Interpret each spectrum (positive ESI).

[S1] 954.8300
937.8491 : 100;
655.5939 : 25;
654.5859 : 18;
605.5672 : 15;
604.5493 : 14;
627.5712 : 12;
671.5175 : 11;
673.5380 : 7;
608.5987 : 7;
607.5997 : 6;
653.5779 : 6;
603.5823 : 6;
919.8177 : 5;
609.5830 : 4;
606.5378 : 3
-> Best ion formula, uncertain: C61H110NO6+. What was isolated is the M+2 isotope of that ion. Elutes at 68.4 min.

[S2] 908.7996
649.5494 : 100 C44H73O3+;
580.5534 : 52 C41H72O+•;
891.8292 : 41;
579.5922 : 34;
282.9666 : 26;
648.5269 : 26;
624.5310 : 23 C41H70NO3+;
652.5845 : 23 C40H78NO5+;
890.6729 : 20;
311.2278 : 18;
561.5547 : 15 C38H73O2+;
607.5468 : 14;
623.6011 : 13;
651.6542 : 13;
626.5969 : 12 C43H78O2+•;
627.6044 : 12 C43H79O2+;
625.4396 : 12;
286.9772 : 11;
650.5073 : 11;
312.2643 : 10;
293.2618 : 7;
563.6204 : 7;
849.5106 : 4;
341.3122 : 4;
628.6369 : 4;
605.4557 : 4;
667.5359 : 4;
294.2399 : 3;
368.2791 : 3;
647.5352 : 3
-> Best ion formula, uncertain: C59H106NO5+. Elutes at 68.4 min.

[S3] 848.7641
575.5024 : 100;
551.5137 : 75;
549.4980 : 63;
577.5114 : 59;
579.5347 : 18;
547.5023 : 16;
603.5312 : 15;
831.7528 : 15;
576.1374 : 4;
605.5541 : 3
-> Composition C53H102NO6+; not identified further. This scan alone may not settle the call. Elutes at 68.5 min.

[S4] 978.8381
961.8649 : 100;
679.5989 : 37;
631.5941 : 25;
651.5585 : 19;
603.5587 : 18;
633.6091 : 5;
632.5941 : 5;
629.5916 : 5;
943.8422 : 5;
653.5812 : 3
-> Best ion formula, uncertain: C63H112NO6+. This scan alone may not settle the call. Some main peaks are unassigned, so the spectrum may be mixed. Elutes at 68.5 min.

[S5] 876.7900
577.5504 : 100 C38H73O3+;
603.5583 : 47;
859.7922 : 22 C55H105NO5+•;
549.5077 : 6;
631.5849 : 4;
575.5103 : 4;
602.5755 : 4;
605.5822 : 3;
579.5343 : 3;
576.7148 : 3
-> Best ion formula, uncertain: C55H106NO6+. Elutes at 68.6 min.

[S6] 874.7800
601.5255 : 100;
857.7596 : 93;
551.5180 : 70;
575.5087 : 64;
605.5719 : 60;
573.5096 : 50 C37H67NO3+•;
577.5312 : 42;
579.5420 : 36;
603.5385 : 28;
839.7679 : 26 C55H101NO4+•;
629.5576 : 9;
289.2043 : 5;
602.2109 : 5;
549.4737 : 3;
313.2426 : 3
-> Best ion formula, uncertain: C55H104NO6+. Class: Glycerolipids. Elutes at 68.6 min.

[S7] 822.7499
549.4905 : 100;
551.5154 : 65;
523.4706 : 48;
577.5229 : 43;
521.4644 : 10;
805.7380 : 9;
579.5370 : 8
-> Composition C51H100NO6+; not identified further. Elutes at 68.6 min.

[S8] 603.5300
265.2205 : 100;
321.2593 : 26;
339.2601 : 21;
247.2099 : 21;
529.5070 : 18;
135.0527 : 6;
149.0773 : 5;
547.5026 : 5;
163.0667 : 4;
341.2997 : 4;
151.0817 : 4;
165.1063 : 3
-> Best ion formula, uncertain: C39H71O4+. Some main peaks are unassigned, so the spectrum may be mixed. Elutes at 68.7 min.

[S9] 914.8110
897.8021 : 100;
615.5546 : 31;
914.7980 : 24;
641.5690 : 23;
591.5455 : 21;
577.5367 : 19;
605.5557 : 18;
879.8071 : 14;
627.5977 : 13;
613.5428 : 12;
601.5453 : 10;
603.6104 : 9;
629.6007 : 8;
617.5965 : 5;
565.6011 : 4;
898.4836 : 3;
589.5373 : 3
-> Best ion formula, uncertain: C58H108NO6+. Elutes at 68.7 min.

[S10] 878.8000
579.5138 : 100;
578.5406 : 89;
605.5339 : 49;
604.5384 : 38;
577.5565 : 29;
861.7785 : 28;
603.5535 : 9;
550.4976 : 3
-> Best ion formula, uncertain: C55H106NO6+. What was isolated is the M+2 isotope of that ion. Elutes at 68.8 min.

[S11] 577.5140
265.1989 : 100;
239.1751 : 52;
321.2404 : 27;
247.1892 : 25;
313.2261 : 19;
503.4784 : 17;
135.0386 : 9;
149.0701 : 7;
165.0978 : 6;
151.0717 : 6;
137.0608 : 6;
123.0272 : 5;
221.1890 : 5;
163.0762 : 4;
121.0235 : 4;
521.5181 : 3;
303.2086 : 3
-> Best ion formula, uncertain: C37H69O4+. This scan alone may not settle the call. Elutes at 68.8 min.

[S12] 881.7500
599.5229 : 100 C36H71O6+;
625.5359 : 48;
600.5150 : 21;
626.5395 : 11;
577.5199 : 11;
603.5533 : 5 C36H75O6+;
627.5499 : 3
-> Ion C55H102NaO6+, likely [M+Na]+ of C55H102O6; structure open. Class: Glycerolipids. This scan alone may not settle the call. Elutes at 68.9 min.

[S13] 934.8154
652.5749 : 100 C44H76O3+•;
917.8261 : 74;
651.5768 : 65;
650.5491 : 53 C43H72NO3+;
674.6196 : 51 C47H80NO+;
589.5538 : 43;
624.5938 : 37;
649.6074 : 36 C42H81O4+;
626.6740 : 36;
654.5374 : 32;
675.6309 : 31;
603.6647 : 21;
677.6551 : 20 C48H85O+;
653.5807 : 20;
623.6154 : 19;
283.0705 : 18;
625.6086 : 18 C40H81O4+;
648.6844 : 17;
630.6605 : 14;
629.7136 : 12;
916.6843 : 12;
604.7237 : 11;
602.7504 : 11;
678.5174 : 10 C44H70O5+•;
628.6870 : 10;
676.7052 : 8;
673.5270 : 7;
661.6368 : 6;
286.9769 : 5;
563.5854 : 5;
632.6410 : 5;
613.7020 : 5;
706.5953 : 4;
590.2204 : 4;
339.6593 : 4;
309.2322 : 4
-> Best ion formula, uncertain: C61H108NO5+. Elutes at 68.9 min.

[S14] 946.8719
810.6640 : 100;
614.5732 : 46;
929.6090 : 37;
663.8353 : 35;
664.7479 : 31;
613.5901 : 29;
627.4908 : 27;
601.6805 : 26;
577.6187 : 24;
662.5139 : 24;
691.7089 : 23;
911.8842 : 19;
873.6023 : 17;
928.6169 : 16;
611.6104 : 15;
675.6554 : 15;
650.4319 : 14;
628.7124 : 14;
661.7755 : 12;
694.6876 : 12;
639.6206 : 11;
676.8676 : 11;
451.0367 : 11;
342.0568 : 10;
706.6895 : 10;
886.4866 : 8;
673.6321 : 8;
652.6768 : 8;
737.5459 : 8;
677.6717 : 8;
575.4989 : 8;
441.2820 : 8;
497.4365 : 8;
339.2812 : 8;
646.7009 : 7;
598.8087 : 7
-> Best ion formula, uncertain: C60H116NO6+. Elutes at 69.0 min.

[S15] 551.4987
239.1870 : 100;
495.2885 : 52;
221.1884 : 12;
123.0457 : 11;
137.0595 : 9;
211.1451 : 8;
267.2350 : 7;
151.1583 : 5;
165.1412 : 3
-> Composition C35H67O4+; not identified further. This scan alone may not settle the call. Elutes at 69.1 min.

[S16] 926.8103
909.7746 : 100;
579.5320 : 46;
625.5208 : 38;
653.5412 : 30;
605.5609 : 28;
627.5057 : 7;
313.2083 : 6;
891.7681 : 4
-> Composition C59H108NO6+; not identified further. Elutes at 69.2 min.

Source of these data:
Sample origin: Homo sapiens
Instrument: LTQ Orbitrap Velos
Preparation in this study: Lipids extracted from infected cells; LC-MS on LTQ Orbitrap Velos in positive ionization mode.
Time: 0 h post-infection
Dose: MOI 5
Treatment: mock infection
Strain: 2B4
Material: cells
Method: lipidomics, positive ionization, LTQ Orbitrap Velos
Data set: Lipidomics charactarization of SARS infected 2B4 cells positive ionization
Tags: proteomics
